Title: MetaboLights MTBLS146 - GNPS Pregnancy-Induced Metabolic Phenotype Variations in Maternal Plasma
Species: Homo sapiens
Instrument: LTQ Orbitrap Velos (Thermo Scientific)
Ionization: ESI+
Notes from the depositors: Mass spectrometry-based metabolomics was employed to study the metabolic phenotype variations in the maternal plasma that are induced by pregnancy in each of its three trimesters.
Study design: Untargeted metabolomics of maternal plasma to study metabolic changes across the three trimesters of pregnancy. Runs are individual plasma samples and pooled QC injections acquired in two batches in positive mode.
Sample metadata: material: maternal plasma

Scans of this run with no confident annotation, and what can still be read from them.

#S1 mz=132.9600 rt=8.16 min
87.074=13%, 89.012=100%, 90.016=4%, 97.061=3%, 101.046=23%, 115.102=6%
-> Likely inorganic or metal-containing ion. This scan alone may not settle the call.

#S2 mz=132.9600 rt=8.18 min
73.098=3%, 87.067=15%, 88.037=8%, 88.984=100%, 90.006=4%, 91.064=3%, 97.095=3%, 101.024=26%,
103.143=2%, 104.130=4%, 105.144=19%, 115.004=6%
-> Likely inorganic or metal-containing ion.

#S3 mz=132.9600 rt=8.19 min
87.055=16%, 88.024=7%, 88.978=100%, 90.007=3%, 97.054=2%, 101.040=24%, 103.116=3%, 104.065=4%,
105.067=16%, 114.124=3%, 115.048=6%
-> Likely inorganic or metal-containing ion. This scan alone may not settle the call.

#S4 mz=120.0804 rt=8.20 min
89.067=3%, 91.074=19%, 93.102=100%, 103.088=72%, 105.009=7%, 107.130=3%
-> Ion formula probably C8H10N+. This scan alone may not settle the call. Much of the strong signal is not assigned to this ion.

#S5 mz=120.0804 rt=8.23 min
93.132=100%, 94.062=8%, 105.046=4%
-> Ion formula probably C8H10N+. This scan alone may not settle the call. Much of the strong signal is not assigned to this ion.

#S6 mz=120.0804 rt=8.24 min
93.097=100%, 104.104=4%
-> Composition C8H10N+; not identified further. This scan alone may not settle the call. Much of the strong signal is not assigned to this ion.

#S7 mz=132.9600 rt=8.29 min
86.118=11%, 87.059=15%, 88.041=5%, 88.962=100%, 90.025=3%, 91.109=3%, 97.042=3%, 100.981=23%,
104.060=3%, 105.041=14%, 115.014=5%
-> Likely inorganic or metal-containing ion. This scan alone may not settle the call.

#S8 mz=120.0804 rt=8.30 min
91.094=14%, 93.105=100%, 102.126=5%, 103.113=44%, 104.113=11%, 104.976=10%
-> Ion formula probably C8H10N+. This scan alone may not settle the call. Much of the strong signal is not assigned to this ion.

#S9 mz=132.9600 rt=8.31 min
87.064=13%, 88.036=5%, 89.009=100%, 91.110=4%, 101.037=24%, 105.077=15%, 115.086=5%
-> Likely inorganic or metal-containing ion. This scan alone may not settle the call.

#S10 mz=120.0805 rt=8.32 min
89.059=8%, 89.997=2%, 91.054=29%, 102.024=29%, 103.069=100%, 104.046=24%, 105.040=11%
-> Ion formula probably C8H10N+. This scan alone may not settle the call. Much of the strong signal is not assigned to this ion.

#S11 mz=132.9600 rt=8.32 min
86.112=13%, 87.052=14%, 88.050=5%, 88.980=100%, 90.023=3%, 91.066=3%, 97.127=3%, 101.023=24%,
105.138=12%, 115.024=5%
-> Likely inorganic or metal-containing ion. This scan alone may not settle the call.

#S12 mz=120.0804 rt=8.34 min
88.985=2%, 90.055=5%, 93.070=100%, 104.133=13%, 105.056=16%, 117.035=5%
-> Ion formula probably C8H10N+.
Peaks: 93.070 = C7H9+ (loss of HCN)

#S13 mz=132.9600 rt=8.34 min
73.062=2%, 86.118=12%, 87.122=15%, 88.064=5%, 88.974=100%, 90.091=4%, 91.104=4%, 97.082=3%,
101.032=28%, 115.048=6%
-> Likely inorganic or metal-containing ion. This scan alone may not settle the call.

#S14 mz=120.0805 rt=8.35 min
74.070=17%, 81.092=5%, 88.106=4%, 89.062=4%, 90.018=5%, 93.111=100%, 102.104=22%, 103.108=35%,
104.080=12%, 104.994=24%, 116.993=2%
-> Ion formula probably C8H10N+. This scan alone may not settle the call. Much of the strong signal is not assigned to this ion.

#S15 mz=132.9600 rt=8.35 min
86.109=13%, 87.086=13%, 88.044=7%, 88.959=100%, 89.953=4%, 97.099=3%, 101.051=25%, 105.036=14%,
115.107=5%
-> Likely inorganic or metal-containing ion. This scan alone may not settle the call.

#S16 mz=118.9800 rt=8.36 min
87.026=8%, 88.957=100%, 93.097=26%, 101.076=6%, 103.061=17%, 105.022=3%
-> Likely inorganic or metal-containing ion. This scan alone may not settle the call.

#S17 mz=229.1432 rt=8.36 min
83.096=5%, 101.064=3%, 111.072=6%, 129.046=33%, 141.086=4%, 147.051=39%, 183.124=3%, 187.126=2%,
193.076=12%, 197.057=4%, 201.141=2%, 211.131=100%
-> Ion formula probably C12H21O4+. This scan alone may not settle the call.
Peaks: 211.131 = C12H19O3+ (loss of H2O)

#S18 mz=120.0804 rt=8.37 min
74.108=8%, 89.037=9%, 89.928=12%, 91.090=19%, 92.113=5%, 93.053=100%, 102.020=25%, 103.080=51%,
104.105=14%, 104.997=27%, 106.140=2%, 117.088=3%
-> Ion formula probably C8H10N+. This scan alone may not settle the call. Much of the strong signal is not assigned to this ion.

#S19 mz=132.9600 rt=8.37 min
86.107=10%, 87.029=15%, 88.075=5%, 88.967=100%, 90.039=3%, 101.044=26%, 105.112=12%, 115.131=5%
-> Likely inorganic or metal-containing ion. This scan alone may not settle the call.

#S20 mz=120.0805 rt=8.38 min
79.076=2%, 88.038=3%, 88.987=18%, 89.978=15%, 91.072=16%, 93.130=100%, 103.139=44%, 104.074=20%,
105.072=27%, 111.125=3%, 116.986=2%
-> Ion formula probably C8H10N+. This scan alone may not settle the call. Much of the strong signal is not assigned to this ion.

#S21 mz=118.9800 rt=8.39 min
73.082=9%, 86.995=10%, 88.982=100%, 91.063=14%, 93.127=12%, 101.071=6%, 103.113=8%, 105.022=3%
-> Likely inorganic or metal-containing ion. This scan alone may not settle the call.

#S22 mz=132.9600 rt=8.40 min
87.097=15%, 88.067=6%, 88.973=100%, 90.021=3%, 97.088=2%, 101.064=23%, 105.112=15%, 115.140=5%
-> Likely inorganic or metal-containing ion. This scan alone may not settle the call.

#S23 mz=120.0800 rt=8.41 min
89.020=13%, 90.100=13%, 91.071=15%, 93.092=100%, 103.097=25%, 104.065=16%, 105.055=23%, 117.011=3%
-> Ion formula probably C8H10N+. This scan alone may not settle the call. Much of the strong signal is not assigned to this ion.

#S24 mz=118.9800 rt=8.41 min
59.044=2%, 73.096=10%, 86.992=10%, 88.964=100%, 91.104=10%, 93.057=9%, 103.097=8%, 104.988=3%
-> Likely inorganic or metal-containing ion. This scan alone may not settle the call.

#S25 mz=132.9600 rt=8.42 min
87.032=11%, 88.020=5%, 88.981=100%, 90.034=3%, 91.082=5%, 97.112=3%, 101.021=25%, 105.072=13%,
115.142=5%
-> Likely inorganic or metal-containing ion. This scan alone may not settle the call.
